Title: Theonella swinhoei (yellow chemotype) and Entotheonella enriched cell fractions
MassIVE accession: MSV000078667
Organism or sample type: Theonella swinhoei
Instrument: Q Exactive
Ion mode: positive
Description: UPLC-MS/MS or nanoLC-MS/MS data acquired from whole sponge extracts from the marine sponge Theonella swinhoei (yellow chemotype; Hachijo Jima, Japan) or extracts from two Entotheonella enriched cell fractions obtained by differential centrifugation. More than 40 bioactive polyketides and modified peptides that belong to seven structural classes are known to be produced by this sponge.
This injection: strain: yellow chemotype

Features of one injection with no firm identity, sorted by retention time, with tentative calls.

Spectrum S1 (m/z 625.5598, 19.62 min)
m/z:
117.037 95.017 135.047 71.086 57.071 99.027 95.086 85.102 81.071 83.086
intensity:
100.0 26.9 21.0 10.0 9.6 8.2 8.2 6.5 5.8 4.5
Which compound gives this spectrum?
Small ions: 95.086 C7H11+, 85.102 C6H13+, 81.071 C6H9+, 71.086 C5H11+, 57.071 C4H9+.

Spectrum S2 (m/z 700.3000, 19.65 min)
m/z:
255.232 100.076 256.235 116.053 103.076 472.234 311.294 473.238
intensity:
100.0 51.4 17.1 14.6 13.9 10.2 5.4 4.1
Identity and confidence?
Small ions: 103.076 C5H11O2+, 100.076 C5H10NO+.

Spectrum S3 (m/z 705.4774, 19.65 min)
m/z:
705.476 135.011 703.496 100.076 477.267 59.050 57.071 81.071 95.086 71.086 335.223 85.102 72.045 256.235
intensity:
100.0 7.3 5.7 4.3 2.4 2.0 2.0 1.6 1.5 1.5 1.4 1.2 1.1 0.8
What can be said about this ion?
Best ion formula, uncertain: C35H70NaO12+. Another ion of the same compound would help confirm this.

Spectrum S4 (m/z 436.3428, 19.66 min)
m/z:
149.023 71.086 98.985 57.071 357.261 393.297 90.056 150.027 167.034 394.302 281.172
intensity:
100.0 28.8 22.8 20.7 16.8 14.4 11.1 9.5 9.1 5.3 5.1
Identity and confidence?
C26H46NO4+; most likely C26H42O4 as [M+NH4]+. No structure assigned.
Annotated peaks: 57.071 C4H9+ | 71.086 C5H11+ | 149.023 C8H5O3+ | 167.034 C8H7O4+

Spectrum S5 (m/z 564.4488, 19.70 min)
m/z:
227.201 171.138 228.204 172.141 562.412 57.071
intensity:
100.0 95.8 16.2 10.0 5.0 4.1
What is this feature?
[M+NH4]+ of C30H58O8; probably CCCCCCCCCCCC(=O)OCCOCCOCCOCCOCCOC(=O)CCCCCCC or a near isomer. Class: Glycerolipids.
Annotated peaks: 57.071 C4H9+ | 171.138 C10H19O2+ | 227.201 C14H27O2+
Chance of each structure for C30H58O8 [M+NH4]+: CCCCCCCCCCCC(=O)OCCOCCOCCOCCOCCOC(=O)CCCCCCC: 0.71 | CCCCCCCCCCCC(=O)OCCOCCOCCOCCOCCOC(=O)C(CC)CCCC: 0.07 | none of these: 0.22

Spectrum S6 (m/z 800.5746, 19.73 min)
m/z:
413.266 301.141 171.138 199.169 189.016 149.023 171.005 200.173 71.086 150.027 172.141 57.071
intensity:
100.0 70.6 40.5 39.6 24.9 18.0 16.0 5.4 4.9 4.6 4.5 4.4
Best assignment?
The ion is C40H82NO14+. A better scan would help confirm this.

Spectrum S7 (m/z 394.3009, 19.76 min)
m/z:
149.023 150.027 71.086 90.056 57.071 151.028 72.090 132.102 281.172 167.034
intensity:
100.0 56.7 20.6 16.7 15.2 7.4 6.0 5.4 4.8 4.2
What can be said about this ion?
Best ion formula, uncertain: C22H42NaO4+. What was isolated is the M+1 isotope of that ion.

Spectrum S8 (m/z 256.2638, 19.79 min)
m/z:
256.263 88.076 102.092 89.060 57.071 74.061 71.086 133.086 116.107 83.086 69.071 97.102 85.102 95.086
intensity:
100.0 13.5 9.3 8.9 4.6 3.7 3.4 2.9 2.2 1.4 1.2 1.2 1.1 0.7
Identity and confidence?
[M+H]+ of C16H33NO; probably Palmitamide, CCCCCCCCCCCCCCCC(N)=O or a near isomer. Class: Fatty Acyls.
Annotated peaks: 57.071 C4H9+ | 69.071 C5H9+ | 71.086 C5H11+ | 74.061 C3H8NO+ | 83.086 C6H11+ | 85.102 C6H13+ | 88.076 C4H10NO+ | 95.086 C7H11+ | 97.102 C7H13+ | 102.092 C5H12NO+ | 116.107 C6H14NO+ | 256.263 C16H34NO+ (precursor)
Chance of each structure for C16H33NO [M+H]+: Palmitamide, CCCCCCCCCCCCCCCC(N)=O: 0.85 | none of these: 0.15

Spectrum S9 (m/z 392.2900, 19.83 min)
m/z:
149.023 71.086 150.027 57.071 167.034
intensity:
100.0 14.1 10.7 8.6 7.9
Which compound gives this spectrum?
Small ions: 71.086 C5H11+, 57.071 C4H9+.

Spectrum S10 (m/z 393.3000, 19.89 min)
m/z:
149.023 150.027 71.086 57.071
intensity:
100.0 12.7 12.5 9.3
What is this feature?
C22H42NaO4+; most likely C22H42O4 as [M+Na]+. No structure assigned.

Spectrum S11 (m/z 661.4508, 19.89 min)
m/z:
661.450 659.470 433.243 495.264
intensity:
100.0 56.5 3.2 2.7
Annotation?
The ion is C33H66NaO11+. Another ion of the same compound would help confirm this.

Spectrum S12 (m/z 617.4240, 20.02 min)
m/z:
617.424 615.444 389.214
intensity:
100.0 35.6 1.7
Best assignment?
The ion is C31H62NaO10+. Another ion of the same compound would help confirm this.

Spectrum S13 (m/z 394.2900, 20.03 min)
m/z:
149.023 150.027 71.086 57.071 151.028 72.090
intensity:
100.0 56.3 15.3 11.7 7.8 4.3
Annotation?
Small ions: 71.086 C5H11+, 57.071 C4H9+.

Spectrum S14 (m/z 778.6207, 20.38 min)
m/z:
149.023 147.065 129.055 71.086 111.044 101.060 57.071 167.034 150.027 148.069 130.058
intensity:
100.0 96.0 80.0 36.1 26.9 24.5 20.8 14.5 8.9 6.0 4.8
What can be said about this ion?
Small ions: 111.044 C6H7O2+, 101.060 C5H9O2+, 71.086 C5H11+, 57.071 C4H9+.

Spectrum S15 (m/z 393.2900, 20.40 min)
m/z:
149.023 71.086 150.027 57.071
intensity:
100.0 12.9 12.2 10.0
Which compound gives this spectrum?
Small ions: 71.086 C5H11+, 57.071 C4H9+.
